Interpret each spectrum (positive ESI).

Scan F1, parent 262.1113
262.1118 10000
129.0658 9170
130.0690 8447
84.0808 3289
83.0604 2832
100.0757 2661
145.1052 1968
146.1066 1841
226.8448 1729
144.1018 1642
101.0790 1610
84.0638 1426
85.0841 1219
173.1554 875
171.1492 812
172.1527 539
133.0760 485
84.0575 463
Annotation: C10H17N2O6+; most likely C10H16N2O6 as [M+H]+. No structure assigned. Likely class: Carboxylic acids and derivatives. The selected precursor is its M+1 isotope peak. (p = 0.88). Collision energy 30.

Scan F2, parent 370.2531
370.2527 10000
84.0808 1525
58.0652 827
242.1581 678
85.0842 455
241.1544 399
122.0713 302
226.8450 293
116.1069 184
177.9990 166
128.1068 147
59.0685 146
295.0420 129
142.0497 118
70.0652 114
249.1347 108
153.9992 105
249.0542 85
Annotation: Best ion formula, uncertain: C18H33N4O4+. The selected precursor is its M+1 isotope peak. (p = 0.79). Collision energy 30.

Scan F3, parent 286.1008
286.1009 10000 "C9H17N3NaO6+ precursor"
185.0531 1875 "C5H10N2NaO4+"
226.8496 695
142.0474 543 "C4H9NNaO3+"
140.0815 437 "C6H10N3O+"
224.1004 393 "C8H15N3NaO3+ (CH2O3 lost)"
268.0906 327 "C9H15N3NaO5+ (H2O lost)"
226.8417 308
241.2358 293
256.0905 258 "C8H15N3NaO5+ (CH2O lost)"
226.8572 229
Annotation: Best ion formula, uncertain: C9H17N3NaO6+. (p = 0.74). Collision energy 30.

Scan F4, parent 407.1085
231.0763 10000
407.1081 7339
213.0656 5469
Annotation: Ranked ion formulas (unconfirmed): C18H19N2O9+, score 0.89. If right, neutral C18H18N2O9, [M+H]+. Assuming C18H19N2O9+: fragment formulas: 231.0763 C12H11N2O3+, 213.0656 C12H9N2O2+. Mass differences fit C6H8O6 to 231.0763. Collision energy 30.

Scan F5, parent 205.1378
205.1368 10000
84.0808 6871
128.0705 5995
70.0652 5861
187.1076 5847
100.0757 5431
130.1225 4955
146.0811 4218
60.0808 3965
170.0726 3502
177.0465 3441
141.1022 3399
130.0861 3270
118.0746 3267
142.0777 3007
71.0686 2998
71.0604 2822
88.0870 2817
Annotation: Best ion formula, uncertain: C8H18N3O3+. The selected precursor is its M+1 isotope peak. (p = 0.53). Collision energy 30.

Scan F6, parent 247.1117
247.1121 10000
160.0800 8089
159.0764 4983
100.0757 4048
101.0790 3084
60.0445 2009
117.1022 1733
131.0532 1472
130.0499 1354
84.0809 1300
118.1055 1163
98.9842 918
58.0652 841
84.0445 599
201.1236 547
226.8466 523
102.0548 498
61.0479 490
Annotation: C9H16N3O5+; most likely C9H15N3O5 as [M+H]+. No structure assigned. Likely class: Carboxylic acids and derivatives. The selected precursor is its M+1 isotope peak. (p = 0.92). Collision energy 30.

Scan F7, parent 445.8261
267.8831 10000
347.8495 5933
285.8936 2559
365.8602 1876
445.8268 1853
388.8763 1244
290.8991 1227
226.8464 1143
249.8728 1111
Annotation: Reads as inorganic or metal-containing ion. (p = 0.80). Collision energy 30.

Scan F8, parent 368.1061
368.1067 10000 "C13H19N3NaO8+ precursor"
236.0642 5005 "C8H11N3NaO4+"
226.8491 1412
191.0427 1213 "C7H8N2NaO3+"
219.0378 836 "C8H8N2NaO4+"
226.8540 665
60.0808 385 "C3H10N+"
218.0533 351 "C8H9N3NaO3+"
84.0809 301 "C5H10N+"
Annotation: Tentatively 3-(3-amino-3-carboxypropyl)uridine, NC(CCn1c(=O)ccn(C2OC(CO)C(O)C2O)c1=O)C(=O)O (C13H19N3O8, [M+Na]+). This ion alone may not settle the call. (p = 0.61). Collision energy 30.

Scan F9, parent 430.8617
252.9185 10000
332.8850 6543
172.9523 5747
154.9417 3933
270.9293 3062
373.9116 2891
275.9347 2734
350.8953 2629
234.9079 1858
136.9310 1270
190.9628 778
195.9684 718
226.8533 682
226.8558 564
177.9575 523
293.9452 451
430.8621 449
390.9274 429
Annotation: Reads as inorganic or metal-containing ion. (p = 0.80). Collision energy 30.

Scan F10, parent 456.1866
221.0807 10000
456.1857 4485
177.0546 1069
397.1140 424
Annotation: Ranked ion formulas (unconfirmed): C21H30NO10+, score 0.83. Assuming C21H30NO10+: fragments: 397.1140 C18H21O10+, 221.0807 C12H13O4+, 177.0546 C10H9O3+. Collision energy 30.

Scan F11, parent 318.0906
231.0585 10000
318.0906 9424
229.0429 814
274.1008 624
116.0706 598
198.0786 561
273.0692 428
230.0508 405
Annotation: Ranked ion formulas (unconfirmed): C15H16N3O3S+, score 0.88. If right, neutral C15H15N3O3S, [M+H]+. Assuming C15H16N3O3S+: assigned ions: 274.1008 C14H16N3OS+, 273.0692 C14H13N2O2S+, 231.0585 C12H11N2OS+, 229.0429 C12H9N2OS+, 116.0706 C5H10NO2+. Collision energy 30.

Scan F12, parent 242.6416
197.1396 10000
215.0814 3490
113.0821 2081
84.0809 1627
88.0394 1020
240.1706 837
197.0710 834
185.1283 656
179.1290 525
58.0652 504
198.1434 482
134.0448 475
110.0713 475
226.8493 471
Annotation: Unknown. Collision energy 30.

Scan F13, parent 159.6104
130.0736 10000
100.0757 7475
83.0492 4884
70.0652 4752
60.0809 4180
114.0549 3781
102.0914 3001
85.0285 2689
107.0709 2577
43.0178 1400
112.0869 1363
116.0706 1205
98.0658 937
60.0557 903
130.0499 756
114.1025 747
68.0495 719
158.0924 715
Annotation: No annotation. Collision energy 30.

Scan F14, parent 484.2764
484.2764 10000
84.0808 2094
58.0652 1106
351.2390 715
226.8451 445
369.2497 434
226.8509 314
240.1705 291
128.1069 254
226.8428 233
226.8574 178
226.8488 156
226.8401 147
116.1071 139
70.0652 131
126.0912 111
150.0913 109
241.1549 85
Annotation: Low-mass fragments fit 150.0913 C9H12NO+, 128.1069 C7H14NO+, 126.0912 C7H12NO+, 116.1071 C6H14NO+, 84.0808 C5H10N+, 70.0652 C4H8N+, 58.0652 C3H8N+. Collision energy 30.

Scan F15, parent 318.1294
225.0869 10000 "C10H13N2O4+ (C2H7NO3 lost)"
86.0601 7446 "C4H8NO+"
274.1008 4468
231.0586 3901
300.1191 3875 "C12H18N3O6+ (H2O lost)"
197.0920 3340 "C9H13N2O3+"
144.1019 2957 "C7H14NO2+"
84.0808 2556 "C5H10N+"
189.0869 2291 "C7H13N2O4+"
318.1289 2166 "C12H20N3O7+ precursor"
158.0811 1755 "C7H12NO3+"
84.0445 1674 "C4H6NO+"
226.0973 1575
110.0713 1321 "C5H8N3+"
229.1546 1011
181.0971 986 "C9H13N2O2+"
76.0394 980 "C2H6NO2+"
156.0768 871 "C6H10N3O2+"
Annotation: C12H20N3O7+; most likely C12H19N3O7 as [M+H]+. No structure assigned. Likely class: Carboxylic acids and derivatives. (p = 0.85). Collision energy 30.
Possible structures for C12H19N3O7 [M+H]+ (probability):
0.07 NC(CCC(=O)O)C(=O)N1CCC(O)C1C(=O)NCC(=O)O (in silico)
0.06 NC(CCC(=O)O)C(=O)N1CC(O)CC1C(=O)NCC(=O)O (in silico)
0.87 none of these

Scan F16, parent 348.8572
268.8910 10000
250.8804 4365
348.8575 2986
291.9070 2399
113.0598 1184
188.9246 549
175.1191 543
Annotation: Reads as inorganic or metal-containing ion. (p = 0.80). Collision energy 30.

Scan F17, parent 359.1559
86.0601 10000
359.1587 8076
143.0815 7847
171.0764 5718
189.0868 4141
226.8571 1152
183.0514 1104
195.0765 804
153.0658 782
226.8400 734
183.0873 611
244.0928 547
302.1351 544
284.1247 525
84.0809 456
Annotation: Ranked ion formulas (unconfirmed): C14H23N4O7+, score 0.69. If right, neutral C14H22N4O7, [M+H]+. Assuming C14H23N4O7+: assigned ions: 302.1351 C12H20N3O6+, 284.1247 C12H18N3O5+, 244.0928 C9H14N3O5+, 195.0765 C9H11N2O3+, 189.0868 C7H13N2O4+, 183.0873 C7H11N4O2+, 183.0514 C6H7N4O3+, 171.0764 C7H11N2O3+, 153.0658 C7H9N2O2+, 143.0815 C6H11N2O2+, 86.0601 C4H8NO+, 84.0809 C5H10N+. Collision energy 30.

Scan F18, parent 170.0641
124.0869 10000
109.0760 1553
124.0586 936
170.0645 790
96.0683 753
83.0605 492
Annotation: The ion is C7H9N2O3+. The selected precursor is its M+1 isotope peak. Collision energy 30.

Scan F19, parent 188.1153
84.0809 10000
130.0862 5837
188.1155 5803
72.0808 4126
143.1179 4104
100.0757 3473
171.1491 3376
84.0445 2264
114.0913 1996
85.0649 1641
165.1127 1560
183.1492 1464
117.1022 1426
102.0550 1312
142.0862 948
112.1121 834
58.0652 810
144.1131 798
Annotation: Low-mass fragments fit 144.1131 C6H14N3O+, 143.1179 C7H15N2O+, 142.0862 C7H12NO2+, 130.0862 C6H12NO2+, 117.1022 C5H13N2O+, 114.0913 C6H12NO+, 112.1121 C7H14N+, 84.0809 C5H10N+, 72.0808 C4H10N+, 58.0652 C3H8N+. Collision energy 30.

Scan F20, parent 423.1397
247.1074 10000 "C13H15N2O3+"
423.1389 7158 "C19H23N2O9+ precursor"
136.0754 469 "C8H10NO+"
134.0598 437 "C8H8NO+"
Annotation: Best ion formula, uncertain: C19H23N2O9+. (p = 0.51). Collision energy 30.

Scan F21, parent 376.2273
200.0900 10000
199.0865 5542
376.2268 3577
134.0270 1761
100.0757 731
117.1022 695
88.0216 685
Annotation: Low-mass fragments fit 117.1022 C5H13N2O+, 100.0757 C5H10NO+. Collision energy 30.

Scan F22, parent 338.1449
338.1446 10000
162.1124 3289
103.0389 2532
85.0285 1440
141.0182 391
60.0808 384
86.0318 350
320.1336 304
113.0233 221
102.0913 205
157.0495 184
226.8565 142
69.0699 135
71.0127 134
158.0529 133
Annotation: Best ion formula, uncertain: C13H25N2O6S+. The selected precursor is its M+1 isotope peak. (p = 0.55). Collision energy 30.

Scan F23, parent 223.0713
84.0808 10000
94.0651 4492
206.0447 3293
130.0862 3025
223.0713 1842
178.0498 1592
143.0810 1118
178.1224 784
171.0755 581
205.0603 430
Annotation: Best ion formula, uncertain: C10H11N2O4+. Collision energy 30.

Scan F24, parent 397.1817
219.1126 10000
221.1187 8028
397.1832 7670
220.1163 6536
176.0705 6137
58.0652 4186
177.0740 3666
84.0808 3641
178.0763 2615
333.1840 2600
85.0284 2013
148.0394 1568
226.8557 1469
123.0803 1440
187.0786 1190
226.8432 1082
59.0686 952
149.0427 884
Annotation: Low-mass fragments fit 123.0803 C8H11O+, 85.0284 C4H5O2+, 84.0808 C5H10N+, 58.0652 C3H8N+. Collision energy 30.

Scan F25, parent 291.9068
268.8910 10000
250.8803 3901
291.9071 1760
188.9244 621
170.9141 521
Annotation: Reads as inorganic or metal-containing ion. (p = 0.80). Collision energy 30.
